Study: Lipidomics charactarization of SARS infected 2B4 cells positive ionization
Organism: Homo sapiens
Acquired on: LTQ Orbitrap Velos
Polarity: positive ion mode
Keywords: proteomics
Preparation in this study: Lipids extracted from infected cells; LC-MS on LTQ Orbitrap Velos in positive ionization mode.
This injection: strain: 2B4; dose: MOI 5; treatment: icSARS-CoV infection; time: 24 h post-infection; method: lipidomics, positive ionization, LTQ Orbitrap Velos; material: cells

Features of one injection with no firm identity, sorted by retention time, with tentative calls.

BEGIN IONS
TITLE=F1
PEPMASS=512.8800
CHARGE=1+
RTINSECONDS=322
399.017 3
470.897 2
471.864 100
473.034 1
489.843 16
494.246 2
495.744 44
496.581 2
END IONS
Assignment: Reads as inorganic or metal-containing ion. Estimated probability 0.80.

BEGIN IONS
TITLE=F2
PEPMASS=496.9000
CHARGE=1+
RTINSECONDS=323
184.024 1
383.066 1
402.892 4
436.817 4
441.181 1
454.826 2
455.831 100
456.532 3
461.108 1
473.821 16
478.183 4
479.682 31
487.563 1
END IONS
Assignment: Reads as inorganic or metal-containing ion. Estimated probability 0.80.

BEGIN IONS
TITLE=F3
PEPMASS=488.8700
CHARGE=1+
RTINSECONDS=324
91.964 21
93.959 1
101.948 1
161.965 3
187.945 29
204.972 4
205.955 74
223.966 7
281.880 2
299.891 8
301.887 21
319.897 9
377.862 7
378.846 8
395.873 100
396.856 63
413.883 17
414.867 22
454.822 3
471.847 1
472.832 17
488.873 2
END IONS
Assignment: Reads as inorganic or metal-containing ion. Estimated probability 0.80.

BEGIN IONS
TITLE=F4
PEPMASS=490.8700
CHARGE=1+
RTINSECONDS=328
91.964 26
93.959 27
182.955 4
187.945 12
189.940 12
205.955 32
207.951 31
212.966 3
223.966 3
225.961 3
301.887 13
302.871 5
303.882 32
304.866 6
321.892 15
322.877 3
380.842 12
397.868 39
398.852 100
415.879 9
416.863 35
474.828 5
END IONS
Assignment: Reads as inorganic or metal-containing ion. Estimated probability 0.80.

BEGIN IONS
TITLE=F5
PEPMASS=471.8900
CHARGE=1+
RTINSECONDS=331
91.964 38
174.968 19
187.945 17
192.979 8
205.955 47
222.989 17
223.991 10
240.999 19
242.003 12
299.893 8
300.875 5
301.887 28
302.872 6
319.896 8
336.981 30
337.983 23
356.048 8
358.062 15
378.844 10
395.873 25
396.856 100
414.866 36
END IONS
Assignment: Reads as inorganic or metal-containing ion. Estimated probability 0.80.

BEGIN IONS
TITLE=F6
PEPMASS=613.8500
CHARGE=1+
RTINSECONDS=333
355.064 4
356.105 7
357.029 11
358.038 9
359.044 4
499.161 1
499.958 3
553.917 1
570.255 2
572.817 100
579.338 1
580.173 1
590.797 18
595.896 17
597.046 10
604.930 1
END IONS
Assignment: Reads as inorganic or metal-containing ion. A better scan would help confirm this. Estimated probability 0.78.

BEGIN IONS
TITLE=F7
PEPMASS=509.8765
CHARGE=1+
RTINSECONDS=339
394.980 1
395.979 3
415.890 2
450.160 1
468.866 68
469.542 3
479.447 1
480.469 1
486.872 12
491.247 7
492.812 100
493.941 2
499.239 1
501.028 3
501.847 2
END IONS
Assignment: Reads as inorganic or metal-containing ion. A better scan would help confirm this. Estimated probability 0.78.

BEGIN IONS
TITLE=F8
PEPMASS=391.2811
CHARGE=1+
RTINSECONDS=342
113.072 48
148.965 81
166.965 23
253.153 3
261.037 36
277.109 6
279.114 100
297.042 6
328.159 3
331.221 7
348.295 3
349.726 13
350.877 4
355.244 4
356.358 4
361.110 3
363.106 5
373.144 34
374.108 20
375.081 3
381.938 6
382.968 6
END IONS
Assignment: Tentative composition C24H39O4+. A better scan would help confirm this. Some main peaks are unassigned, so the spectrum may be mixed.

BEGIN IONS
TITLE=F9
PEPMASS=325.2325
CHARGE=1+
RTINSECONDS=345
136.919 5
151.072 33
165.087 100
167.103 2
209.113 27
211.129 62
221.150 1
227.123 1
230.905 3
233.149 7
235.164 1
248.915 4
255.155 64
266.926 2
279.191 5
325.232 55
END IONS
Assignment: Tentative formulas, best first: C17H34NaO4+ 0.23.

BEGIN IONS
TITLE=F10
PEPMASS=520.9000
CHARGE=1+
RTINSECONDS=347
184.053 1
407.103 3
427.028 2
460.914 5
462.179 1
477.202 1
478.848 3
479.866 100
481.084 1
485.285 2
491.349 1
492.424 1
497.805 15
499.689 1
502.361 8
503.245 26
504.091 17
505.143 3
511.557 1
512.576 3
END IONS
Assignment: Reads as inorganic or metal-containing ion. A better scan would help confirm this. Estimated probability 0.78.

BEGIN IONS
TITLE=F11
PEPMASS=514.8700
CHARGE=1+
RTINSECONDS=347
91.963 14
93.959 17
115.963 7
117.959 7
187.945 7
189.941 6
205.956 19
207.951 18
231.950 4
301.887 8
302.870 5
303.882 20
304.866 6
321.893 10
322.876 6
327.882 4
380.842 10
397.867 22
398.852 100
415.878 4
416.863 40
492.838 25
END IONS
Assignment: Reads as inorganic or metal-containing ion. Estimated probability 0.80.

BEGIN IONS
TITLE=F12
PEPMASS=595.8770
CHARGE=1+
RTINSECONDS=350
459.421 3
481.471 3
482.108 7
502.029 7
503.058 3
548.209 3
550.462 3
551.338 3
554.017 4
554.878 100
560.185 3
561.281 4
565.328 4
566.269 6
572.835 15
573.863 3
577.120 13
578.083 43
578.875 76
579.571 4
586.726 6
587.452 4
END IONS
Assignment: Reads as inorganic or metal-containing ion. A better scan would help confirm this. Estimated probability 0.78.

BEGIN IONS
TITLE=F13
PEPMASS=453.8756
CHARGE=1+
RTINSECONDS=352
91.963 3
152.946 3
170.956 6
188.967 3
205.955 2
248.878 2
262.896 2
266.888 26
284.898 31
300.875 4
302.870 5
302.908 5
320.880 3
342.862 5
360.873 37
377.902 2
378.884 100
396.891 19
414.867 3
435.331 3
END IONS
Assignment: Reads as inorganic or metal-containing ion. Estimated probability 0.80.

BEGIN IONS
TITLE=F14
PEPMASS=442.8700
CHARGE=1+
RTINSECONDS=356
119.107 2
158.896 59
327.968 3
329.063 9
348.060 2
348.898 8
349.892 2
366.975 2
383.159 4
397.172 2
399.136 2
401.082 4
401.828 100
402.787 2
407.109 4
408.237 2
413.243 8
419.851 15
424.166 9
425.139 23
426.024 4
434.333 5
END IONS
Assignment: Reads as inorganic or metal-containing ion. A better scan would help confirm this. Estimated probability 0.78.

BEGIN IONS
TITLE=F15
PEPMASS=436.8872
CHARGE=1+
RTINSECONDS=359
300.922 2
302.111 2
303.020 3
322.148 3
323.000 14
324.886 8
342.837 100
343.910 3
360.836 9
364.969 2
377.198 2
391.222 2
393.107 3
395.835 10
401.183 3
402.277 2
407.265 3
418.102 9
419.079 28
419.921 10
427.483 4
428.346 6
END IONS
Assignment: Reads as inorganic or metal-containing ion. A better scan would help confirm this. Estimated probability 0.78.

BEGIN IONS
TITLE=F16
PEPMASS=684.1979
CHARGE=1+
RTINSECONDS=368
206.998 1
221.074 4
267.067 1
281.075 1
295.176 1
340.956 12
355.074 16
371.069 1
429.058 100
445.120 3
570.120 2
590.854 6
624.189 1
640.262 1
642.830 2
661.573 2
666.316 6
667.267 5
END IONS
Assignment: Reads as siloxane background ion. A better scan would help confirm this. Estimated probability 0.93.

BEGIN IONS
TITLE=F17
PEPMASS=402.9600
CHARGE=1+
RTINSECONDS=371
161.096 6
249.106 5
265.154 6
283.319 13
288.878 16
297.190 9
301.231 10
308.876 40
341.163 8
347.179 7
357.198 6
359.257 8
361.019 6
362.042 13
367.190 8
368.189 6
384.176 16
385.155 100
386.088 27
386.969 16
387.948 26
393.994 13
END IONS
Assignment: Reads as inorganic or metal-containing ion. A better scan would help confirm this. Estimated probability 0.69.

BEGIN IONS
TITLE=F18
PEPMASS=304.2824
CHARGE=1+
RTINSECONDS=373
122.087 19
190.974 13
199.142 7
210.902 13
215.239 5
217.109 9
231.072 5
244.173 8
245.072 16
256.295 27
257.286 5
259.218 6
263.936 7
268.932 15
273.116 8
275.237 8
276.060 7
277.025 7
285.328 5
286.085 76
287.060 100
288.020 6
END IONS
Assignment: Composition C17H38NO3+; not identified further. A better scan would help confirm this. Some main peaks are unassigned, so the spectrum may be mixed.

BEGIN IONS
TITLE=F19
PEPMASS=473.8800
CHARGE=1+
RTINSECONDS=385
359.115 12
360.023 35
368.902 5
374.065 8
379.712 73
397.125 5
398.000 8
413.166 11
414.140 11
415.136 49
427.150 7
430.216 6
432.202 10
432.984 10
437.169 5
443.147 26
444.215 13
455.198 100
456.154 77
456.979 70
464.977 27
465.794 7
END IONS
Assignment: Reads as inorganic or metal-containing ion. A better scan would help confirm this. Estimated probability 0.78.

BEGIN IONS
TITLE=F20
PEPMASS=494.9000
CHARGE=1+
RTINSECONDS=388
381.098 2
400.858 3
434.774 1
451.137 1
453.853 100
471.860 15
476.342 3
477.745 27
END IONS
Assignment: Reads as inorganic or metal-containing ion. A better scan would help confirm this. Estimated probability 0.78.

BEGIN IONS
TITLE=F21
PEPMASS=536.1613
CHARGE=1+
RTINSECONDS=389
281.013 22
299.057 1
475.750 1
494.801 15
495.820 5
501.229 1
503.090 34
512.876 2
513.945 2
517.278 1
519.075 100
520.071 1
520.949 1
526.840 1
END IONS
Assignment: Reads as siloxane background ion. A better scan would help confirm this. Estimated probability 0.93.

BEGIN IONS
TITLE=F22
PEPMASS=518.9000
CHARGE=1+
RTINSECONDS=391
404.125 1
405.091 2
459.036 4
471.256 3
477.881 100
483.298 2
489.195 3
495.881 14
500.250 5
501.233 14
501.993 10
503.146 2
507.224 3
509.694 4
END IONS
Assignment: Reads as inorganic or metal-containing ion. A better scan would help confirm this. Estimated probability 0.78.
